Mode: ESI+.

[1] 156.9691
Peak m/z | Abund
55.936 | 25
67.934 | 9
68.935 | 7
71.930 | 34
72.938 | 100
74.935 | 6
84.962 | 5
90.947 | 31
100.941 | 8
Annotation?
Reads as inorganic or metal-containing ion. Confidence 0.80. RT = 813 s

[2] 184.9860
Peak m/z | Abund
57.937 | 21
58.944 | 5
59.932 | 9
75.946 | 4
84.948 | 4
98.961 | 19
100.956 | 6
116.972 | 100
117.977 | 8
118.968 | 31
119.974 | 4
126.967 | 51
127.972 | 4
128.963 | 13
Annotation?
Reads as inorganic or metal-containing ion. Confidence 0.80. RT = 797 s

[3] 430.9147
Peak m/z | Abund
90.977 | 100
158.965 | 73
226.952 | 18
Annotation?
Probably not a sample metabolite as such: salt cluster ion, C6H6O12Na7+. Confidence 0.84. RT = 789 s

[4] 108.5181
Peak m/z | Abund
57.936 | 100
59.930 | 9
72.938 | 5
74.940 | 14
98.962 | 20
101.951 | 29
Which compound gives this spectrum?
Reads as inorganic or metal-containing ion. Confidence 0.80. RT = 797 s

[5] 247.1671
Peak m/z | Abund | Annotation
66.035 | 5 | 
83.060 | 7 | C4H7N2+
107.063 | 10 | 
124.087 | 100 | C6H10N3+
125.091 | 13 | 
148.085 | 11 | 
165.113 | 5 | C8H13N4+ loss of C4H6N2
Which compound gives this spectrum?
Best ion formula, uncertain: C12H19N6+. Confidence 0.74. RT = 641 s

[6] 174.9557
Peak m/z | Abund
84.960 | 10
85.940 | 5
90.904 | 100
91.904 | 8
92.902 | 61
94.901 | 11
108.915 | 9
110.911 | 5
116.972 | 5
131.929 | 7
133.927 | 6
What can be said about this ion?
Reads as inorganic or metal-containing ion. Confidence 0.80. RT = 800 s

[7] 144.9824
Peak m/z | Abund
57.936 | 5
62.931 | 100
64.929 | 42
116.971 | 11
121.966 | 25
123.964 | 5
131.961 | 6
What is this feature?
Reads as inorganic or metal-containing ion. Confidence 0.80. RT = 780 s

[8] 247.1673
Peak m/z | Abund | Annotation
66.035 | 5 | 
83.062 | 10 | 
107.060 | 11 | C6H7N2+
124.087 | 100 | C6H10N3+
125.089 | 8 | 
148.087 | 15 | C8H10N3+ loss of C4H9N3
Which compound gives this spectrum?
Best ion formula, uncertain: C12H19N6+. Confidence 0.74. RT = 770 s

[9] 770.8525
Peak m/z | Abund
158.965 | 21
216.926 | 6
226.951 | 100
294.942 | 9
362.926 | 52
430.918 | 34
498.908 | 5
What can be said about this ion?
Probably not a sample metabolite as such: salt cluster ion, C11H7O18F6Na10+. This scan alone may not settle the call. Confidence 0.88. RT = 789 s

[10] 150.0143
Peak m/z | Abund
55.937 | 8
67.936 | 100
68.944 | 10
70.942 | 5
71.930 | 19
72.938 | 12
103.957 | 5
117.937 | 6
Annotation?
Reads as inorganic or metal-containing ion. This scan alone may not settle the call. Confidence 0.78. RT = 810 s

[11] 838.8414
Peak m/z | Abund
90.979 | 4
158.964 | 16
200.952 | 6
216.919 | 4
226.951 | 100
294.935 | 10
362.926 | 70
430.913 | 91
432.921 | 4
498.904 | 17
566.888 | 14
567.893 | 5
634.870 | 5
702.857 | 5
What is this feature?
Probably not a sample metabolite as such: salt cluster ion, C12H8O20F6Na11+. Confidence 0.89. RT = 789 s

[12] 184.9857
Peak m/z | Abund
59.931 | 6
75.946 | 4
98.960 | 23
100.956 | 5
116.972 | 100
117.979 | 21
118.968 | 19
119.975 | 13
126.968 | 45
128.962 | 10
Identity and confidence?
Reads as inorganic or metal-containing ion. Confidence 0.80. RT = 713 s

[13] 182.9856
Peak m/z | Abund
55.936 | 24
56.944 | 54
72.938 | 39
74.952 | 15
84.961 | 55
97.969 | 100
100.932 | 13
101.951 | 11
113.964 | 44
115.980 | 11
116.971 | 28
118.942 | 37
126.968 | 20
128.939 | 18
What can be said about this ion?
Reads as inorganic or metal-containing ion. Confidence 0.80. RT = 806 s

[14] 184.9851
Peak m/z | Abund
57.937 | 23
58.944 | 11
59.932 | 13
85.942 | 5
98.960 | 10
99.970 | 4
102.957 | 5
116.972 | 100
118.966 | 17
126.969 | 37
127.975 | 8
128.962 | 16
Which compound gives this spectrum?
Reads as inorganic or metal-containing ion. Confidence 0.80. RT = 735 s

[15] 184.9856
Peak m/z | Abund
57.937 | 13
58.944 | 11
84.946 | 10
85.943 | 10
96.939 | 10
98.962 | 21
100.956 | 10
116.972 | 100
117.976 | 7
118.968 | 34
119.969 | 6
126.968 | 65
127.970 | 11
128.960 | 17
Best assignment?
Reads as inorganic or metal-containing ion. Confidence 0.80. RT = 794 s

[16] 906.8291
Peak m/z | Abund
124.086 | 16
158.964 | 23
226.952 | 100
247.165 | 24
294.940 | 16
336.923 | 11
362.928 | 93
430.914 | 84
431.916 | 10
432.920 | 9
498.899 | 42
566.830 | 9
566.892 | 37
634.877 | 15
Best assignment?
Probably not a sample metabolite as such: salt cluster ion, C13H13O26Na14+. Confidence 0.90. RT = 792 s

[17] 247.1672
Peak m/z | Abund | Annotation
66.035 | 5 | C4H4N+
83.062 | 6 | 
107.060 | 12 | C6H7N2+
124.087 | 100 | C6H10N3+
125.090 | 7 | 
148.087 | 18 | C8H10N3+ loss of C4H9N3
What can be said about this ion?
Best ion formula, uncertain: C12H19N6+. Confidence 0.74. RT = 736 s

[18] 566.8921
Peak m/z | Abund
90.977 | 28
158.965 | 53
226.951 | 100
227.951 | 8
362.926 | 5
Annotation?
Reads as inorganic or metal-containing ion. Confidence 0.80. RT = 787 s

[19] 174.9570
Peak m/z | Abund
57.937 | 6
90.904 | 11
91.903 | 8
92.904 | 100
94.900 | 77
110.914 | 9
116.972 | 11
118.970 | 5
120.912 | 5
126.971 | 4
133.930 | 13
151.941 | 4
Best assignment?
Reads as inorganic or metal-containing ion. Confidence 0.80. RT = 798 s

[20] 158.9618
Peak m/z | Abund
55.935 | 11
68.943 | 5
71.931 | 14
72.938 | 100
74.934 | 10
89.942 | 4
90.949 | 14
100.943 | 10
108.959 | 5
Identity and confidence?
Reads as inorganic or metal-containing ion. Confidence 0.80. RT = 819 s

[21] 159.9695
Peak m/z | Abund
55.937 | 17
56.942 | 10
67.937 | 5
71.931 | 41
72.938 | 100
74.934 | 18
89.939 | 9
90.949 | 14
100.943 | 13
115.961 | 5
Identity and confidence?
Reads as inorganic or metal-containing ion. Confidence 0.80. RT = 807 s

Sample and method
Organism: Homo sapiens
Mass spectrometer: maXis
Material: feces
Clinical group: Crohn's disease
Project: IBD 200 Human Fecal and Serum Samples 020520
